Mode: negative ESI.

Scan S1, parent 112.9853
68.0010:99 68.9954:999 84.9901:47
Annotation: C2F3O2-; most likely C2HF3O2 as [M-H]-. No structure assigned. Likely class: Carboxylic acids and derivatives. Energy setting: 50.
Chance of each structure for C2HF3O2 [M-H]-: Trifluoroacetic acid, O=C(O)C(F)(F)F: 0.41 | 2,2-difluoro-2-hydroxyacetyl fluoride, O=C(F)C(O)(F)F: 0.08 | none of these: 0.51
Peak formulas, by exact mass: m/z 84.9901 CF3O- (loss of CO) | m/z 68.9954 CF3- (loss of CO2)

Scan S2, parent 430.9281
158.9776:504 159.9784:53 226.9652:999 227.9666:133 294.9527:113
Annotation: Reads as inorganic or metal-containing ion. Energy setting: 20.

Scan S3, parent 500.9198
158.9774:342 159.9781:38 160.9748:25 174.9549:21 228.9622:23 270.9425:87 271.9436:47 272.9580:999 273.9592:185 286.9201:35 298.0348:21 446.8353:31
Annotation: Reads as inorganic or metal-containing ion. Energy setting: 25.

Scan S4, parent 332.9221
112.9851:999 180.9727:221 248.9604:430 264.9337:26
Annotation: Probably not a sample metabolite as such: salt cluster ion, C5HO6F6NaK-. Energy setting: 10.

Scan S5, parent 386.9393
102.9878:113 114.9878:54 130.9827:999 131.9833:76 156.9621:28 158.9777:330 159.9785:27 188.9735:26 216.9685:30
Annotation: Reads as inorganic or metal-containing ion. A better scan would help confirm this. Energy setting: 50.

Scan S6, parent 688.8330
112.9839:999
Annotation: Probably not a sample metabolite as such: salt cluster ion, C10O10F15Na2K2-. Energy setting: 50.

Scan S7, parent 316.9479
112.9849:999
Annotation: Probably not a sample metabolite as such: salt cluster ion, C5H5O10Na4-. Energy setting: 25.

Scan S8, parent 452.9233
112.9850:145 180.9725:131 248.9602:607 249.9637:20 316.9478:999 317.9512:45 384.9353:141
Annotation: Reads as inorganic or metal-containing ion. Energy setting: 10.

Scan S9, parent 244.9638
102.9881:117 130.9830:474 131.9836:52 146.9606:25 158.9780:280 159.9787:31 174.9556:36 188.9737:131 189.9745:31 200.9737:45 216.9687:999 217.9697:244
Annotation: Reads as inorganic or metal-containing ion. Energy setting: 25.

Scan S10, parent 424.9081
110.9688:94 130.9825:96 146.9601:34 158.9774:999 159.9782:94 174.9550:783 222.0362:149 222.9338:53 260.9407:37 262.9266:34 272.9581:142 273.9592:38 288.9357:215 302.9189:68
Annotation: Reads as inorganic or metal-containing ion. Energy setting: 30.

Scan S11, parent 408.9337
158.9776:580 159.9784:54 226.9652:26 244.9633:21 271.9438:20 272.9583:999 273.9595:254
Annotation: Reads as inorganic or metal-containing ion. Energy setting: 20.

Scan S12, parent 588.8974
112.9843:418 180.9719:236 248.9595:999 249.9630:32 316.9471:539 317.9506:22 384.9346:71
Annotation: Reads as inorganic or metal-containing ion. Energy setting: 20.

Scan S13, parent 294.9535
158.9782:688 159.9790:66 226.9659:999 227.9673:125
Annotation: Reads as inorganic or metal-containing ion. Energy setting: 10.

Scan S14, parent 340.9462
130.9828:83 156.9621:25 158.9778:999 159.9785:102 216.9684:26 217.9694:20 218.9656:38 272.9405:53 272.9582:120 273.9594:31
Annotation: Reads as inorganic or metal-containing ion. Energy setting: 25.

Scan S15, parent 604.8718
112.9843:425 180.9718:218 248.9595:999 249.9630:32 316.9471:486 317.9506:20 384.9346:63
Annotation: Reads as inorganic or metal-containing ion. Energy setting: 20.

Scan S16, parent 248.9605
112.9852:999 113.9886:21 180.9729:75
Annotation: Probably not a sample metabolite as such: salt cluster ion, C4O4F6Na-. Energy setting: 10.

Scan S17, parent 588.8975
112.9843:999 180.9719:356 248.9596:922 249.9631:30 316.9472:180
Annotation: Reads as inorganic or metal-containing ion. Energy setting: 25.

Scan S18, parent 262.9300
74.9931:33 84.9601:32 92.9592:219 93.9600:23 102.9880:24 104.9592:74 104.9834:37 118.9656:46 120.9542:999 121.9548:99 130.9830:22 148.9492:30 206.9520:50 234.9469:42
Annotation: Reads as inorganic or metal-containing ion. Energy setting: 50.

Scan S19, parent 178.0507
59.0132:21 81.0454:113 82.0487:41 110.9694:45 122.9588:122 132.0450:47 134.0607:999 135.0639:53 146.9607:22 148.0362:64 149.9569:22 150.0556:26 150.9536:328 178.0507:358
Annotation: Ion formula probably C9H8NO3-. A better scan would help confirm this. Energy setting: 25.
Peak formulas, by exact mass: m/z 178.0507 precursor | m/z 134.0607 C8H8NO- (loss of CO2) | m/z 132.0450 C8H6NO- (loss of CH2O2)

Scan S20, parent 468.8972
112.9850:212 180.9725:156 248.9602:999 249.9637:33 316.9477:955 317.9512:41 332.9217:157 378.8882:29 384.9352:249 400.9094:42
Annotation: Reads as inorganic or metal-containing ion. Energy setting: 10.

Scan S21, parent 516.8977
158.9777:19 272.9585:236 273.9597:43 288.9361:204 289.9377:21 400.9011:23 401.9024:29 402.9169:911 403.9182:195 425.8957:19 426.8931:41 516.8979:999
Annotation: Reads as inorganic or metal-containing ion. Energy setting: 10.

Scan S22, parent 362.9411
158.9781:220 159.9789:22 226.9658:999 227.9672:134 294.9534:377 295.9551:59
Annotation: Reads as inorganic or metal-containing ion. A better scan would help confirm this. Energy setting: 10.

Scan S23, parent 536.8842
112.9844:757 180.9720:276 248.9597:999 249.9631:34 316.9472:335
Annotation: Reads as inorganic or metal-containing ion. Energy setting: 20.

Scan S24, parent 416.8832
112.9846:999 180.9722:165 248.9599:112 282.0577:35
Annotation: Probably not a sample metabolite as such: salt cluster ion, C6H6O12Na3K2-. Energy setting: 20.

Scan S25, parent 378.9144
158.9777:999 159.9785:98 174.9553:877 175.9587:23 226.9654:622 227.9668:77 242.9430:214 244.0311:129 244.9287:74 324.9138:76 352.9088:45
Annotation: Reads as inorganic or metal-containing ion. Energy setting: 20.

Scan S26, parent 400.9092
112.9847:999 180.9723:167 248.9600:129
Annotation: Probably not a sample metabolite as such: salt cluster ion, C6O6F9NaK-. Energy setting: 20.

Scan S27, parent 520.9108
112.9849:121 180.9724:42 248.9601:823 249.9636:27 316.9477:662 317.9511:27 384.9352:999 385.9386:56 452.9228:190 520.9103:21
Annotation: Reads as inorganic or metal-containing ion. Energy setting: 10.

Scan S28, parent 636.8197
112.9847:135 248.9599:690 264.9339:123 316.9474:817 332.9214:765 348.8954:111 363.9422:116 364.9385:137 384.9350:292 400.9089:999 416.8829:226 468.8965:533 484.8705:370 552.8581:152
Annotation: Reads as inorganic or metal-containing ion. Energy setting: 10.

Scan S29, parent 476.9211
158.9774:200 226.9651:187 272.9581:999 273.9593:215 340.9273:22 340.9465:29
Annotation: Reads as inorganic or metal-containing ion. Energy setting: 20.

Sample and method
Species named by the depositors: Homo sapiens
Title: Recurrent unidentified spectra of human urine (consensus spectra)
